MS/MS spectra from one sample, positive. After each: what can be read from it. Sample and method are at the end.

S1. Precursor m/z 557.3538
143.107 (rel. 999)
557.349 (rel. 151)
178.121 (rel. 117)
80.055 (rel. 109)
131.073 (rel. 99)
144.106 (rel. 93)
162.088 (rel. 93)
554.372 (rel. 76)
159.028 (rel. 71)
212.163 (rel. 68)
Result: Ion formula C26H53O12+; adduct and structure open. A better scan would help confirm this. Estimated probability 0.95. RT = 4.3 min

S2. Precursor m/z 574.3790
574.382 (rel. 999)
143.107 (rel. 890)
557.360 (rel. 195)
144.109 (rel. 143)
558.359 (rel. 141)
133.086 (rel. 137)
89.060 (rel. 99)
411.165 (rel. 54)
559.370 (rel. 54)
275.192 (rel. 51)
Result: Main product ions: 143.107 C8H15O2+, 133.086 C6H13O3+, 89.060 C4H9O2+. Best ion formula, uncertain: C26H56NO12+. Estimated probability 0.83. RT = 4.3 min

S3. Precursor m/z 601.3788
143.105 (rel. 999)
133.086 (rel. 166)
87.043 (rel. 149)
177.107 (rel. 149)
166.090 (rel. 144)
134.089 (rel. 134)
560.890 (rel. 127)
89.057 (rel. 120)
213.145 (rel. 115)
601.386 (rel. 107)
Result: Best ion formula, uncertain: C28H57O13+. A better scan would help confirm this. RT = 4.4 min

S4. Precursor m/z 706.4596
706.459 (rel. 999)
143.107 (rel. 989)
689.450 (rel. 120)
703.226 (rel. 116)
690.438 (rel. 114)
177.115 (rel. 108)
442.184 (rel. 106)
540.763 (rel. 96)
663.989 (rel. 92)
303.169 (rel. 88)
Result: Best ion formula, uncertain: C32H68NO15+. A better scan would help confirm this. Estimated probability 0.80. RT = 4.4 min

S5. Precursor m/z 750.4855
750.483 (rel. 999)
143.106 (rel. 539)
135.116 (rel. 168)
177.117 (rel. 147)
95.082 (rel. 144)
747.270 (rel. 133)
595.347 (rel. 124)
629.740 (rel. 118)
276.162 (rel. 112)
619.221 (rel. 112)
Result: Best ion formula, uncertain: C34H72NO16+. A better scan would help confirm this. RT = 4.4 min

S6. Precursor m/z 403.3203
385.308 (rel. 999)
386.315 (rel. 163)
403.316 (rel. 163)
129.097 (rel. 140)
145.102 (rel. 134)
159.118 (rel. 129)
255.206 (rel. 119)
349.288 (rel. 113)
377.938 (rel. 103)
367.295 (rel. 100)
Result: Losses from the precursor: H2O to 385.308, 3 H2O to 349.288. Best ion formula, uncertain: C26H43O3+. Estimated probability 0.90. RT = 4.5 min.
Candidates for C26H42O3 [M+H]+, with the chance of each: 0.19 CC(CCCC(C)(C)O)C1CCC2C(=CC=C3CC(O)CCC3=O)CCCC21C; 0.13 CC(CCCC(C)(C)O)C1CCC2C(C=CC3=CC(O)CC(O)C3)=CCCC21C; 0.04 C=C(CCC(C)C1CCC2C3C(=O)CC4CC(O)CCC4(C)C3CCC12C)OC; 0.64 something else

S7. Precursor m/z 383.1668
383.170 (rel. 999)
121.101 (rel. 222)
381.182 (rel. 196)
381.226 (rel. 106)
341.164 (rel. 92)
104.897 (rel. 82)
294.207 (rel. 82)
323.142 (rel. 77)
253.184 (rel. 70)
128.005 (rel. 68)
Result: By mass alone: 121.101 C9H13+. Formula: undetermined. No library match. RT = 4.6 min

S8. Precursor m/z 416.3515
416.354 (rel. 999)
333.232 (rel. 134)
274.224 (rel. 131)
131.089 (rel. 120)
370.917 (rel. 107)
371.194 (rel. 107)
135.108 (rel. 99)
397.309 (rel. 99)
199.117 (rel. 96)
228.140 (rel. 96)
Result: Best ion formula, uncertain: C27H46NO2+. RT = 4.6 min

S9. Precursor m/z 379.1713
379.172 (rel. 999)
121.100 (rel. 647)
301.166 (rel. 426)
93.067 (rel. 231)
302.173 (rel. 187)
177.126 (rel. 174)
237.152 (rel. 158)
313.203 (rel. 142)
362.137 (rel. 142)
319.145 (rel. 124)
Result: Best ion formula, uncertain: C18H28NaO7+. A better scan would help confirm this. RT = 4.6 min

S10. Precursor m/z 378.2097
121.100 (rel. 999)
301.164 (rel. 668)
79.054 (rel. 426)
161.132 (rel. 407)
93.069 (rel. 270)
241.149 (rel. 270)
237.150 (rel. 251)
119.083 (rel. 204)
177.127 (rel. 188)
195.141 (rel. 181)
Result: Likely formula C17H28O8 ([M+NH4]+, ion C17H32NO8+). A better scan would help confirm this. Estimated probability 0.80. RT = 4.6 min.
Candidates for C17H28O8 [M+NH4]+, with the chance of each: 0.12 [5-acetyloxy-3,3-bis(2-acetyloxyethyl)pentyl] acetate, CC(=O)OCCC(CCOC(C)=O)(CCOC(C)=O)CCOC(C)=O; 0.09 4,6,8-triacetyloxynonan-2-yl acetate, CC(=O)OC(C)CC(CC(CC(C)OC(C)=O)OC(C)=O)OC(C)=O; 0.05 [(2R,3R,4R,5S)-3,4,5-triacetyloxynonan-2-yl] acetate, CCCCC(OC(C)=O)C(OC(C)=O)C(OC(C)=O)C(C)OC(C)=O; 0.74 something else

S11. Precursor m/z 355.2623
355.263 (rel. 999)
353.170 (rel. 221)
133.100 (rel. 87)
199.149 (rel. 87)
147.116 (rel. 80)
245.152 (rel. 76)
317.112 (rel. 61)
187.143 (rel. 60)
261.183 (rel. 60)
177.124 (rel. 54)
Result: Ion formula C24H35O2+; adduct and structure open. A better scan would help confirm this. RT = 4.6 min

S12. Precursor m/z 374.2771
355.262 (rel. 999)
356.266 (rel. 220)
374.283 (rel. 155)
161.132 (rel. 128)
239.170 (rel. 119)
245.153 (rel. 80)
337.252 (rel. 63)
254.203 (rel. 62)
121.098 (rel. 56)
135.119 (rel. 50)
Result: Best ion formula, uncertain: C24H37O3+. What was isolated is the M+1 isotope of that ion. Estimated probability 0.82. RT = 4.6 min

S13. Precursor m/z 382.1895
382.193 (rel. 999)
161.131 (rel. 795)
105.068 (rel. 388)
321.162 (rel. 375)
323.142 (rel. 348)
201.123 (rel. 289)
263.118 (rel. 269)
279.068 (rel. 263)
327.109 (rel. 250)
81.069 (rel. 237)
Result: By mass alone: 161.131 C12H17+, 81.069 C6H9+. Formula: undetermined. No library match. RT = 4.7 min

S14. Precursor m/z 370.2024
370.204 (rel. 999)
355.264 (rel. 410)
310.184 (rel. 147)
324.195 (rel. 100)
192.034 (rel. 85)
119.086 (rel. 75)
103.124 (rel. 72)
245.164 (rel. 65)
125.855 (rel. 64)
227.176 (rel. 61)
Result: Losses from the precursor: CH2O2 to 324.195. Best ion formula, uncertain: C19H32NO4S+. A better scan would help confirm this. RT = 4.7 min

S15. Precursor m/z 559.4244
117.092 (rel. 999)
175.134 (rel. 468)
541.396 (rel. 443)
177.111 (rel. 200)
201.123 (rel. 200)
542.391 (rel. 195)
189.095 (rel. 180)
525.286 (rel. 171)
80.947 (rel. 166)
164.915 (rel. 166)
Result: By mass alone: 117.092 C6H13O2+. Formula: undetermined. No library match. RT = 4.7 min

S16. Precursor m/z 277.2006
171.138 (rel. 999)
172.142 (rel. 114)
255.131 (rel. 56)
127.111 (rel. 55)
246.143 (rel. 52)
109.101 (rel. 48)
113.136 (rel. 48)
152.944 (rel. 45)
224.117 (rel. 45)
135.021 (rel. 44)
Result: Likely formula C14H28O5 ([M+H]+, ion C14H29O5+). Estimated probability 0.81. RT = 4.8 min.
Candidates for C14H28O5 [M+H]+, with the chance of each: 0.30 2-[2-(2-hydroxyethoxy)ethoxy]ethyl octanoate, CCCCCCCC(=O)OCCOCCOCCO; 0.13 2-[2-(2-hydroxyethoxy)ethoxy]ethyl 6-methylheptanoate, CC(C)CCCCC(=O)OCCOCCOCCO; 0.03 2-[2-(2-hydroxyethoxy)ethoxy]ethyl 4-ethylhexanoate, CCC(CC)CCC(=O)OCCOCCOCCO; 0.54 something else

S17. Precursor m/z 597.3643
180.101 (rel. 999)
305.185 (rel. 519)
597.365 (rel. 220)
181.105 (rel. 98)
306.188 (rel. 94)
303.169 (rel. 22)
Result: Peaks explained: 305.185 C17H25N2O3+, 180.101 C10H14NO2+. [M+H]+ of C33H48N4O6, probably Stercobilinogen, CCC1C(=O)NC(Cc2[nH]c(Cc3[nH]c(CC4NC(=O)C(C)C4CC)c(C)c3CCC(=O)O)c(CCC(=O)O)c2C)C1C. Estimated probability 0.72. RT = 4.8 min.
Candidates for C33H48N4O6 [M+H]+, with the chance of each: 0.72 Stercobilinogen, CCC1C(=O)NC(Cc2[nH]c(Cc3[nH]c(CC4NC(=O)C(C)C4CC)c(C)c3CCC(=O)O)c(CCC(=O)O)c2C)C1C; 0.28 something else

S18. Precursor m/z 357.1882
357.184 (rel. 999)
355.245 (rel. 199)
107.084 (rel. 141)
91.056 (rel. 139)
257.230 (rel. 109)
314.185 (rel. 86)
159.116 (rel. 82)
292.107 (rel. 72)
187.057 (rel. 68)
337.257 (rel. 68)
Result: By mass alone: 159.116 C12H15+. Formula: undetermined. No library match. RT = 4.8 min

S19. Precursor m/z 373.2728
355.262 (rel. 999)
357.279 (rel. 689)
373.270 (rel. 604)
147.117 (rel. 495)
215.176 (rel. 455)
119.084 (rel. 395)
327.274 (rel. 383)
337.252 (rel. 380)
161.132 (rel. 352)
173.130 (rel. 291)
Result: Losses from the precursor: H2O to 355.262, 2 H2O to 337.252. By mass alone: 161.132 C12H17+, 147.117 C11H15+. Formula candidates: C24H37O3+, score 0.94. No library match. RT = 4.9 min

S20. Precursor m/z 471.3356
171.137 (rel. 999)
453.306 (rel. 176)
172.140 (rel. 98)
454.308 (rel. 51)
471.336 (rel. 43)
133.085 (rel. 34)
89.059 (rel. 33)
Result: Formula candidates: C24H47N4O3S+, score 0.13. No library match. RT = 4.9 min

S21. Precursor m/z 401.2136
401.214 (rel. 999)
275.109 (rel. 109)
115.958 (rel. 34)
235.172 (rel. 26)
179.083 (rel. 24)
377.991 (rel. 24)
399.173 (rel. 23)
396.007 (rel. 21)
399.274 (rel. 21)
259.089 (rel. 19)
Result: Ion formula C18H34NaO8+; adduct and structure open. A better scan would help confirm this. RT = 4.9 min

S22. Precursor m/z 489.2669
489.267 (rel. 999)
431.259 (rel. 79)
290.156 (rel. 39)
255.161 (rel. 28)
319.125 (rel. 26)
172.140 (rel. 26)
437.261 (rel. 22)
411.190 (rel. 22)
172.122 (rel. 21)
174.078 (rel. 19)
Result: Best ion formula, uncertain: C22H42NaO10+. A better scan would help confirm this. RT = 5.0 min

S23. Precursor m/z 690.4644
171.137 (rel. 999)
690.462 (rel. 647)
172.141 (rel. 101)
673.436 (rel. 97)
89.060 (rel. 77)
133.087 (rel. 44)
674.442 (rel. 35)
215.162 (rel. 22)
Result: [M+NH4]+ of C32H64O14, probably CCCCCCCC(=O)OCCOCCOCCOCCOCCOCCOCCOCCOCCOCCOCCOCCO. Class: Fatty Acyls. Estimated probability 0.78. RT = 5.0 min.
Candidates for C32H64O14 [M+NH4]+, with the chance of each: 0.78 CCCCCCCC(=O)OCCOCCOCCOCCOCCOCCOCCOCCOCCOCCOCCOCCO; 0.22 something else

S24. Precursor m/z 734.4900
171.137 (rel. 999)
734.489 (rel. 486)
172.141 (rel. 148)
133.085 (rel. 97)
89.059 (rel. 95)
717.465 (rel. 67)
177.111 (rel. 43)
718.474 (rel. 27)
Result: [M+NH4]+ of C34H68O15, probably CCCCCCCC(=O)OCCOCCOCCOCCOCCOCCOCCOCCOCCOCCOCCOCCOCCO. Class: Fatty Acyls. Estimated probability 0.74. RT = 5.0 min.
Candidates for C34H68O15 [M+NH4]+, with the chance of each: 0.74 CCCCCCCC(=O)OCCOCCOCCOCCOCCOCCOCCOCCOCCOCCOCCOCCOCCO; 0.04 CCCCC(CC)C(=O)OCCOCCOCCOCCOCCOCCOCCOCCOCCOCCOCCOCCOCCO; 0.22 something else

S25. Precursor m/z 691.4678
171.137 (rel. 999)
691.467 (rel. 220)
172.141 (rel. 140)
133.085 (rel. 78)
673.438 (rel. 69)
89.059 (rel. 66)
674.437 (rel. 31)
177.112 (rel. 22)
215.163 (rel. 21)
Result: [M+NH4]+ of C32H64O14, probably CCCCCCCC(=O)OCCOCCOCCOCCOCCOCCOCCOCCOCCOCCOCCOCCO. Class: Fatty Acyls. What was isolated is the M+1 isotope of that ion. Estimated probability 0.71. RT = 5.0 min

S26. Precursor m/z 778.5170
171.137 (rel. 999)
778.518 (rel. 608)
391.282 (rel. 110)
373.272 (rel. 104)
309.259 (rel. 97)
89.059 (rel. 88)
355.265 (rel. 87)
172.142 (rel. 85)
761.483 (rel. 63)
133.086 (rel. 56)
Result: Tentatively CCCCCCCC(=O)OCCOCCOCCOCCOCCOCCOCCOCCOCCOCCOCCOCCOCCOCCO (C36H72O16, [M+NH4]+). Class: Fatty Acyls. Estimated probability 0.68. RT = 5.0 min.
Candidates for C36H72O16 [M+NH4]+, with the chance of each: 0.68 CCCCCCCC(=O)OCCOCCOCCOCCOCCOCCOCCOCCOCCOCCOCCOCCOCCOCCO; 0.04 CCCCC(CC)C(=O)OCCOCCOCCOCCOCCOCCOCCOCCOCCOCCOCCOCCOCCOCCO; 0.28 something else

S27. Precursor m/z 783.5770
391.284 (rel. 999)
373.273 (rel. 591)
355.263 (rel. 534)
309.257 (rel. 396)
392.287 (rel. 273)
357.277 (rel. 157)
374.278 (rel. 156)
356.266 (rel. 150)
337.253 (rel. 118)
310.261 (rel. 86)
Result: Tentatively CC(CCC(=O)O)C1CCC2C3C(O)CC4CC(OC(=O)CCC(C)C5CCC6C7C(O)CC8CC(O)CCC8(C)C7CC(O)C56C)CCC4(C)C3CCC12C or a related isomer (C48H78O8, [M+H]+). A better scan would help confirm this. Estimated probability 0.51. RT = 5.0 min.
Candidates for C48H78O8 [M+H]+, with the chance of each: 0.27 CC(CCC(=O)O)C1CCC2C3C(O)CC4CC(OC(=O)CCC(C)C5CCC6C7C(O)CC8CC(O)CCC8(C)C7CC(O)C56C)CCC4(C)C3CCC12C; 0.07 CC(CCC(=O)OC1CCC2(C)C(C1)CC(O)C1C2CC(O)C2(C)C(C(C)CCC(=O)O)CCC12)C1CCC2C3CCC4CC(O)CCC4(C)C3CC(O)C12C; 0.05 CC(CCC(=O)OC1CCC2(C)C(C1)CC(O)C1C2CC(O)C2(C)C(C(C)CCC(=O)O)CCC12)C1CCC2C3C(O)CC4CC(O)CCC4(C)C3CCC12C; 0.61 something else

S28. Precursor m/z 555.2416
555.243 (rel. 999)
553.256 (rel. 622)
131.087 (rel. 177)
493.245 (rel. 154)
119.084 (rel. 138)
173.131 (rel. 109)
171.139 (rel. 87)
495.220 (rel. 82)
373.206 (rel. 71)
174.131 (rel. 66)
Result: Losses from the precursor: C2H4O2 to 495.220. Best ion formula, uncertain: C25H40NaO12+. A better scan would help confirm this. RT = 5.1 min

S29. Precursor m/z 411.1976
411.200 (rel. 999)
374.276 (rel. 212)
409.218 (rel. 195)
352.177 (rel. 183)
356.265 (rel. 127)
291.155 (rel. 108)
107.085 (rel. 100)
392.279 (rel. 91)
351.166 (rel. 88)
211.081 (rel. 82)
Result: Best ion formula, uncertain: C19H32NaO8+. A better scan would help confirm this. RT = 5.1 min

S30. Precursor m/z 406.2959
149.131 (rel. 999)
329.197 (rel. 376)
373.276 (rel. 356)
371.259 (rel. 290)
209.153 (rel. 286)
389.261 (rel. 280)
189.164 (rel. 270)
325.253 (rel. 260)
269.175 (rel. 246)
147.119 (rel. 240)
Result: Losses from the precursor: H2O + NH3 to 371.259. Best ion formula, uncertain: C24H40NO4+. Much of the strong signal is not assigned to this ion. RT = 5.1 min

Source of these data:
Organism or sample type: Homo sapiens
MS platform: maXis impact HD
Preparation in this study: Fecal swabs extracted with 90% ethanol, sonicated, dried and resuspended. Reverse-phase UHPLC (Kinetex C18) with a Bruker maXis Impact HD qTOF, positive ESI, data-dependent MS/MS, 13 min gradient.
Material: stool (fecal swab)
Method: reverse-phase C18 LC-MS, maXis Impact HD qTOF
Extract: 90% ethanol-water
Study: American Gut Phase 1 - Metabolomics
Tags: human, stool, fecal, metabolome
